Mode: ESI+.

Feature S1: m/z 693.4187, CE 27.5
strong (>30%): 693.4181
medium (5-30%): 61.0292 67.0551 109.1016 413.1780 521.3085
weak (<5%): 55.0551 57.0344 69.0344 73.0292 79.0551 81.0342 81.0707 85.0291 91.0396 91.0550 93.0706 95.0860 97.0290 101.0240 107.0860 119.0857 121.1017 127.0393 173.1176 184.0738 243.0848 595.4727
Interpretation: Ion C36H62NaO11+, likely [M+Na]+ of C36H62O11; structure open. Estimated probability 0.78.
Fragment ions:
693.4181 C36H62NaO11+ precursor
521.3085 C27H46NaO8+
413.1780 C18H30NaO9+
243.0848 C9H16NaO6+
184.0738 C9H12O4+•
173.1176 C9H17O3+
127.0393 C6H7O3+
121.1017 C9H13+
119.0857 C9H11+
109.1016 C8H13+
107.0860 C8H11+
101.0240 C4H5O3+
97.0290 C5H5O2+
95.0860 C7H11+
93.0706 C7H9+
91.0550 C7H7+
91.0396 C3H7O3+
85.0291 C4H5O2+
81.0707 C6H9+
81.0342 C5H5O+
79.0551 C6H7+
73.0292 C3H5O2+
69.0344 C4H5O+
67.0551 C5H7+
61.0292 C2H5O2+
57.0344 C3H5O+
55.0551 C4H7+

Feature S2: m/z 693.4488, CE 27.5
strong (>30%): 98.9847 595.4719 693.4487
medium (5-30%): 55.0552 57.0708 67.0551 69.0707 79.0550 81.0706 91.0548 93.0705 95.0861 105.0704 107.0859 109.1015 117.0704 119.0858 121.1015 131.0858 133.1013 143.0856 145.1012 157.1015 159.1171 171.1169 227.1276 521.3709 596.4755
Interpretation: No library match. Formula: undetermined. Neutral losses: H3PO4 to 595.4719. Small ions: 171.1169 C13H15+, 159.1171 C12H15+, 157.1015 C12H13+, 145.1012 C11H13+, 143.0856 C11H11+, 133.1013 C10H13+, 131.0858 C10H11+, 121.1015 C9H13+, 119.0858 C9H11+, 117.0704 C9H9+, 109.1015 C8H13+, 107.0859 C8H11+, 105.0704 C8H9+, 95.0861 C7H11+, 93.0705 C7H9+, 91.0548 C7H7+. Often a marker: 91.0548 (benzyl or tropylium); isomers are possible.

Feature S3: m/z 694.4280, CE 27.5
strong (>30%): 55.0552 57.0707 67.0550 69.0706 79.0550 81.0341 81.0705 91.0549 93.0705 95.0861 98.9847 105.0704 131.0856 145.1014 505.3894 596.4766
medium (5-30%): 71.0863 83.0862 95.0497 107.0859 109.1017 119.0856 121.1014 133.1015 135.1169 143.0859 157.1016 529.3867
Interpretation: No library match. Formula: undetermined. Small ions: 157.1016 C12H13+, 145.1014 C11H13+, 143.0859 C11H11+, 135.1169 C10H15+, 133.1015 C10H13+, 131.0856 C10H11+, 121.1014 C9H13+, 119.0856 C9H11+, 109.1017 C8H13+, 107.0859 C8H11+, 105.0704 C8H9+, 95.0861 C7H11+, 95.0497 C6H7O+, 93.0705 C7H9+, 81.0341 C5H5O+.

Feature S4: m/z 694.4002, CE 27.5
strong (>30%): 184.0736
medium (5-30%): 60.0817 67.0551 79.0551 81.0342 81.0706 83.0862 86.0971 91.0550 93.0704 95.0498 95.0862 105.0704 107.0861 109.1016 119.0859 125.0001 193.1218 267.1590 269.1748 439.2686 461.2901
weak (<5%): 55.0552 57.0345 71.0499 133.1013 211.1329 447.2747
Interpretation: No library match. Candidate ion formulas, none certain: C37H62NO7P2+ 0.13. Small ions: 119.0859 C9H11+, 109.1016 C8H13+, 107.0861 C8H11+, 105.0704 C8H9+, 95.0862 C7H11+, 93.0704 C7H9+.

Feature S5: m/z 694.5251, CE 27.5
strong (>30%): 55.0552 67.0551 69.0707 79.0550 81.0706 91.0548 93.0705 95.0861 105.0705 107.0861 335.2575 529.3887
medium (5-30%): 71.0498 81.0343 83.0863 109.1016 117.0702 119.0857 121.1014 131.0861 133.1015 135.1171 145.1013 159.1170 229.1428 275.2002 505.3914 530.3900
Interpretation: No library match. Formula: undetermined. Small ions: 159.1170 C12H15+, 145.1013 C11H13+, 135.1171 C10H15+, 133.1015 C10H13+, 131.0861 C10H11+, 121.1014 C9H13+, 119.0857 C9H11+, 117.0702 C9H9+, 109.1016 C8H13+, 107.0861 C8H11+, 105.0705 C8H9+, 95.0861 C7H11+, 93.0705 C7H9+, 91.0548 C7H7+. Often a marker: 91.0548 (benzyl or tropylium); isomers are possible.

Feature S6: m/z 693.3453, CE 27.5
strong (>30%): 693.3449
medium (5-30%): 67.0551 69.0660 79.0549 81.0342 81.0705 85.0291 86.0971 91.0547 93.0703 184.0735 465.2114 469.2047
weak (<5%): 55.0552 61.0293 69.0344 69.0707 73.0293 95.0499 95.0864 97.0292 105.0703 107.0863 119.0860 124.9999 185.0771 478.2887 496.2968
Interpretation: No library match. Formula: undetermined. Small ions: 119.0860 C9H11+, 105.0703 C8H9+, 93.0703 C7H9+, 91.0547 C7H7+. Often a marker: 91.0547 (benzyl or tropylium); isomers are possible.

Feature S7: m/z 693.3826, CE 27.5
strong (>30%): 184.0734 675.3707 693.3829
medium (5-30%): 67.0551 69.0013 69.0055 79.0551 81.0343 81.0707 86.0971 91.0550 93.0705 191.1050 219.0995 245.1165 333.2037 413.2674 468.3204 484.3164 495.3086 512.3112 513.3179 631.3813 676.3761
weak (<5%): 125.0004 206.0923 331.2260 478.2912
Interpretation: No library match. Formula: undetermined.

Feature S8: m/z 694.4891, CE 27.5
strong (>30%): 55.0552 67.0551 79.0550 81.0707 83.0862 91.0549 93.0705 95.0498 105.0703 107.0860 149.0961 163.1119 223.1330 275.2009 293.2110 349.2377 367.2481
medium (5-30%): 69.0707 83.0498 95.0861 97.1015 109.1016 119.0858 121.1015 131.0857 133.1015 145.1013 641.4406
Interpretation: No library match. Candidate ion formulas, none certain: C39H68NO9+ 0.72. The first would be C39H67NO9 as [M+H]+. If C39H68NO9+: assigned ions: 641.4406 C39H61O7+, 367.2481 C21H35O5+, 349.2377 C21H33O4+, 293.2110 C18H29O3+, 275.2009 C18H27O2+, 223.1330 C13H19O3+, 163.1119 C11H15O+, 149.0961 C10H13O+, 145.1013 C11H13+, 133.1015 C10H13+, 131.0857 C10H11+, 121.1015 C9H13+, 119.0858 C9H11+, 109.1016 C8H13+, 107.0860 C8H11+, 105.0703 C8H9+, 97.1015 C7H13+, 95.0861 C7H11+, 95.0498 C6H7O+, 93.0705 C7H9+, 91.0549 C7H7+, 83.0862 C6H11+, 83.0498 C5H7O+, 81.0707 C6H9+, 79.0550 C6H7+, 69.0707 C5H9+, 67.0551 C5H7+, 55.0552 C4H7+.

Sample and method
Study organism: Persicaria chinensis
Mass spectrometer: Q Exactive
Data set: Reference metabolome of Persicaria chinensis, several tissues, redundant spectra removed
